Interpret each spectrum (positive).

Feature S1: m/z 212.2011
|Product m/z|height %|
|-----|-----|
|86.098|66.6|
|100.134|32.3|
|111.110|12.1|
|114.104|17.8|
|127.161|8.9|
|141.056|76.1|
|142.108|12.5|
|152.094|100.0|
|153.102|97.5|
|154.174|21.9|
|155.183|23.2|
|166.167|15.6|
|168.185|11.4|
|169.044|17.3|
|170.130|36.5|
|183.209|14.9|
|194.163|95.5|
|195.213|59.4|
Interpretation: Best ion formula, uncertain: C13H26NO+. Some main peaks are unassigned, so the spectrum may be mixed. Eluted at 80.3 min.

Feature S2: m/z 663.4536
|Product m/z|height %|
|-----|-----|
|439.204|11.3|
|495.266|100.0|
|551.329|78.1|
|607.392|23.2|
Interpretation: Mass differences fit C4H8 to 607.392. Fragments: 551.329 C34H48O4P+, 495.266 C30H40O4P+. [M+H]+ of C42H63O4P, probably Tris(2,4-di-tert-butylphenyl)phosphate, CC(C)(C)c1ccc(OP(=O)(Oc2ccc(C(C)(C)C)cc2C(C)(C)C)Oc2ccc(C(C)(C)C)cc2C(C)(C)C)c(C(C)(C)C)c1. Likely class: Organic phosphoric acids and derivatives. Eluted at 80.4 min.
Possible structures for C42H63O4P [M+H]+ (probability): 80% Tris(2,4-di-tert-butylphenyl)phosphate, CC(C)(C)c1ccc(OP(=O)(Oc2ccc(C(C)(C)C)cc2C(C)(C)C)Oc2ccc(C(C)(C)C)cc2C(C)(C)C)c(C(C)(C)C)c1; 4% tris(3,5-ditert-butylphenyl) phosphate, CC(C)(C)c1cc(OP(=O)(Oc2cc(C(C)(C)C)cc(C(C)(C)C)c2)Oc2cc(C(C)(C)C)cc(C(C)(C)C)c2)cc(C(C)(C)C)c1; 16% something else

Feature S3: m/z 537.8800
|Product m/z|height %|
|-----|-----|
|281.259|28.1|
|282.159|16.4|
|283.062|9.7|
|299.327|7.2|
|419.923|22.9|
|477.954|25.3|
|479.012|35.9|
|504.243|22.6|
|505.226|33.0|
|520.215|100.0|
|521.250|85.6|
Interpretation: Reads as inorganic or metal-containing ion. A better scan would help confirm this. Eluted at 80.4 min.

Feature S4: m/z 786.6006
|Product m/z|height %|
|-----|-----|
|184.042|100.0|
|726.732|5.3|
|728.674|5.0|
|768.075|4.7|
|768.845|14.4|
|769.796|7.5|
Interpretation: Best ion formula, uncertain: C44H85NO8P+. Eluted at 80.5 min.

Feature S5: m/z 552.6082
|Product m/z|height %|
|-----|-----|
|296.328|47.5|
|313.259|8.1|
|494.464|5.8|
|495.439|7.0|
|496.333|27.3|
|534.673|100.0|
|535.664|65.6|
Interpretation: Reads as inorganic or metal-containing ion. A better scan would help confirm this. Eluted at 80.7 min.

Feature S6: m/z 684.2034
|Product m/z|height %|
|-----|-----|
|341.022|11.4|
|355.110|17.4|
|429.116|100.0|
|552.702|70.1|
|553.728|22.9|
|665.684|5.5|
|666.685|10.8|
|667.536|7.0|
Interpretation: Reads as siloxane background ion. A better scan would help confirm this. Eluted at 81.0 min.

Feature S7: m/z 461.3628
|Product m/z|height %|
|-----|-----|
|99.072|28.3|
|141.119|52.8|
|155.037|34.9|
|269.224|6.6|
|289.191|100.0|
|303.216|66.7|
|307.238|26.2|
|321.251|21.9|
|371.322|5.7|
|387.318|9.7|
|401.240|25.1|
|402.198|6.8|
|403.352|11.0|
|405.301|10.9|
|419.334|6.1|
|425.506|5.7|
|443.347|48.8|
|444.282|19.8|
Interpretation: Mass differences fit C4H8 to 405.301. Best ion formula, uncertain: C29H49O4+. A better scan would help confirm this. Some main peaks are unassigned, so the spectrum may be mixed. Eluted at 81.0 min.

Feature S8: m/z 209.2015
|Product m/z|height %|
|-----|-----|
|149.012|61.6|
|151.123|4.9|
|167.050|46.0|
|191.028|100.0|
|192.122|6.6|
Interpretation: The ion is C13H25N2+. A better scan would help confirm this. Some main peaks are unassigned, so the spectrum may be mixed. Eluted at 81.0 min.

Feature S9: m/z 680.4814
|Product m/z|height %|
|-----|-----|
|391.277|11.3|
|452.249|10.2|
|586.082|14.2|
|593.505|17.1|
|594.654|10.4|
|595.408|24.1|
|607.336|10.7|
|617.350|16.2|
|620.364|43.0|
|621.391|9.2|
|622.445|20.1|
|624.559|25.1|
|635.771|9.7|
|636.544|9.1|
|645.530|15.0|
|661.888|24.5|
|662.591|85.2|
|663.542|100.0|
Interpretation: Best ion formula, uncertain: C42H67NO4P+. This ion alone may not settle the call. Eluted at 81.1 min.

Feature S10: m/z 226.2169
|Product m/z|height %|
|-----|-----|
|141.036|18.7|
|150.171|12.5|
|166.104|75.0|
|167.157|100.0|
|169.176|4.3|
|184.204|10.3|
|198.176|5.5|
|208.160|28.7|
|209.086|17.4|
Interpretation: Best ion formula, uncertain: C14H28NO+. A better scan would help confirm this. Some main peaks are unassigned, so the spectrum may be mixed. Eluted at 81.3 min.

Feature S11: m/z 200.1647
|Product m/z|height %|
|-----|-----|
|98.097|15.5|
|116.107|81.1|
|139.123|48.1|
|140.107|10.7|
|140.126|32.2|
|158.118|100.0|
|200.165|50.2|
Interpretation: Mass differences fit C3H6 to 158.118. Main product ions: 158.118 C8H16NO2+, 140.107 C8H14NO+, 116.107 C6H14NO+, 98.097 C6H12N+. Likely formula C11H21NO2 ([M+H]+, ion C11H22NO2+). Eluted at 81.4 min.

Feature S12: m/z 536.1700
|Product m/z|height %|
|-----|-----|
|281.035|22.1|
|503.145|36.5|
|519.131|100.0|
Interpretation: Reads as siloxane background ion. A better scan would help confirm this. Eluted at 81.4 min.

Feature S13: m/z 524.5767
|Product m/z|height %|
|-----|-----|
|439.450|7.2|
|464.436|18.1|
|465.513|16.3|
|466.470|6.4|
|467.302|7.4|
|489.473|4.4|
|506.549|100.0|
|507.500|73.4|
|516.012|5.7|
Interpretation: The ion is C35H74NO+. A better scan would help confirm this. Eluted at 81.5 min.

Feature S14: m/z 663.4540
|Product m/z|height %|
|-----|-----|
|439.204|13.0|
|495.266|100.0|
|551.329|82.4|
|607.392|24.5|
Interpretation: Mass differences fit C4H8 to 607.392. Assigned ions: 551.329 C34H48O4P+, 495.266 C30H40O4P+. [M+H]+ of C42H63O4P, probably Tris(2,4-di-tert-butylphenyl)phosphate, CC(C)(C)c1ccc(OP(=O)(Oc2ccc(C(C)(C)C)cc2C(C)(C)C)Oc2ccc(C(C)(C)C)cc2C(C)(C)C)c(C(C)(C)C)c1. Likely class: Organic phosphoric acids and derivatives. Eluted at 81.5 min.
Possible structures for C42H63O4P [M+H]+ (probability): 80% Tris(2,4-di-tert-butylphenyl)phosphate, CC(C)(C)c1ccc(OP(=O)(Oc2ccc(C(C)(C)C)cc2C(C)(C)C)Oc2ccc(C(C)(C)C)cc2C(C)(C)C)c(C(C)(C)C)c1; 4% tris(3,5-ditert-butylphenyl) phosphate, CC(C)(C)c1cc(OP(=O)(Oc2cc(C(C)(C)C)cc(C(C)(C)C)c2)Oc2cc(C(C)(C)C)cc(C(C)(C)C)c2)cc(C(C)(C)C)c1; 16% something else

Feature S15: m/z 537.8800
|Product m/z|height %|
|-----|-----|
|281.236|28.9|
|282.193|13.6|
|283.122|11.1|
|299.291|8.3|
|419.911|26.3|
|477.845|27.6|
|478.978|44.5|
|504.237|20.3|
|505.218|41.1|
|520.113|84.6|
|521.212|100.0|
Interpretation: Reads as inorganic or metal-containing ion. A better scan would help confirm this. Eluted at 81.5 min.

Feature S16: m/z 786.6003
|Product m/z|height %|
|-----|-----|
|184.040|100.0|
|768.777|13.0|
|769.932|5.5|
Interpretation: Best ion formula, uncertain: C44H85NO8P+. Likely class: Glycerophospholipids. Eluted at 81.6 min.

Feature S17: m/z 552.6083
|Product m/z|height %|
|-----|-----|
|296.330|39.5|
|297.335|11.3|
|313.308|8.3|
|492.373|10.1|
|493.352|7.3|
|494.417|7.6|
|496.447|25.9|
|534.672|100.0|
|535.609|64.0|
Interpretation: Best ion formula, uncertain: C37H78NO+. Eluted at 81.8 min.

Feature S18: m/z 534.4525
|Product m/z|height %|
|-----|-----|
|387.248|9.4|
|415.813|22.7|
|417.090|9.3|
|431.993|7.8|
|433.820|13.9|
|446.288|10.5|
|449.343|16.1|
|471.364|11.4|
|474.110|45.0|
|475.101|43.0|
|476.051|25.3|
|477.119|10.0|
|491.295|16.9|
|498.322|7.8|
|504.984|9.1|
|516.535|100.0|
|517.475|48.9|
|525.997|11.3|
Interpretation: Best ion formula, uncertain: C33H60NO4+. A better scan would help confirm this. Eluted at 81.9 min.

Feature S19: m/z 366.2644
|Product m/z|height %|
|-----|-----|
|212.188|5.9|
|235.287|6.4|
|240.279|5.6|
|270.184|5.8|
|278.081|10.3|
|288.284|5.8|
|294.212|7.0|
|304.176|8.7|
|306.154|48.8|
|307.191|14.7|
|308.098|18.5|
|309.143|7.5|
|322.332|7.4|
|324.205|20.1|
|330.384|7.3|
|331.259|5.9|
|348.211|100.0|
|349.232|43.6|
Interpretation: Mass differences fit C3H9N to 307.191. Fragment formulas: 307.191 C18H27O4+, 270.184 C18H24NO+. Best ion formula, uncertain: C21H36NO4+. Some main peaks are unassigned, so the spectrum may be mixed. Eluted at 81.9 min.

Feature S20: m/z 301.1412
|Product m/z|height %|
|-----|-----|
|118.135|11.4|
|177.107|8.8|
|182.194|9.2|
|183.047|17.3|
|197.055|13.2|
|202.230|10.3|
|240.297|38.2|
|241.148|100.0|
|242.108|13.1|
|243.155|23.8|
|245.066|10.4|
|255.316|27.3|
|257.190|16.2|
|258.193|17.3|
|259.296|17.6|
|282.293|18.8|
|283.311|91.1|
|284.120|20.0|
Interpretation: Fragments with one fitting formula: 118.135 C5H16N3+. Eluted at 82.1 min.

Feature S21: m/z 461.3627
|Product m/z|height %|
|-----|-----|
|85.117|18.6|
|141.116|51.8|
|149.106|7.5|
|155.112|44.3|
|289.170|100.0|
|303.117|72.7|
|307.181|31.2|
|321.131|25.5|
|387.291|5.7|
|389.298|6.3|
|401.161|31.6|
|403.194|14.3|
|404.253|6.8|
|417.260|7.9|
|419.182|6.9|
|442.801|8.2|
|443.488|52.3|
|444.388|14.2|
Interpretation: Best ion formula, uncertain: C29H49O4+. A better scan would help confirm this. Some main peaks are unassigned, so the spectrum may be mixed. Eluted at 82.2 min.

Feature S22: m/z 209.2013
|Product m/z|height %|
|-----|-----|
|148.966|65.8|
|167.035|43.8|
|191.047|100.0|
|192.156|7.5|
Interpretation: The ion is C13H25N2+. A better scan would help confirm this. Some main peaks are unassigned, so the spectrum may be mixed. Eluted at 82.2 min.

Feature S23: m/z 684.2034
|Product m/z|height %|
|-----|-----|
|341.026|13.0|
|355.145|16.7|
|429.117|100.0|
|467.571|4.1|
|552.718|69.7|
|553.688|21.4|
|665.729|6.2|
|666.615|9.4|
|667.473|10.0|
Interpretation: Reads as siloxane background ion. A better scan would help confirm this. Eluted at 82.3 min.

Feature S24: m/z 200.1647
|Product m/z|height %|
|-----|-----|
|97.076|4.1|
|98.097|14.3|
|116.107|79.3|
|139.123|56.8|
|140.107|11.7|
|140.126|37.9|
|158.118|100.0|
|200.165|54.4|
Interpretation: Mass differences fit C3H6 to 158.118. Main product ions: 158.118 C8H16NO2+, 140.107 C8H14NO+, 116.107 C6H14NO+, 98.097 C6H12N+. Likely formula C11H21NO2 ([M+H]+, ion C11H22NO2+). Eluted at 82.5 min.

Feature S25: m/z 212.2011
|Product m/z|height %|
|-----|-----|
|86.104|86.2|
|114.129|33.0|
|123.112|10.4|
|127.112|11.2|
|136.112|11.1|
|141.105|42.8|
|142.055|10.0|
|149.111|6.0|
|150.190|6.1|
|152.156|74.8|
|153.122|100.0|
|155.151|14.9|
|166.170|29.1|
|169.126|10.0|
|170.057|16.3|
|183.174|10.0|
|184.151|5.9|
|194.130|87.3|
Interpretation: Main product ions: 127.112 C8H15O+, 114.129 C7H16N+. Best ion formula, uncertain: C13H26NO+. Some main peaks are unassigned, so the spectrum may be mixed. Eluted at 82.6 min.

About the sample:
Species: Homo sapiens
Acquired on: LTQ Orbitrap Velos
Method: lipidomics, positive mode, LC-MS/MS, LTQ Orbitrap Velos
Treatment: icMERS-CoV infection
Time: 12 h
Extract: MPLEx chloroform/methanol, lipid phase
Material: primary human airway epithelial cells
Title: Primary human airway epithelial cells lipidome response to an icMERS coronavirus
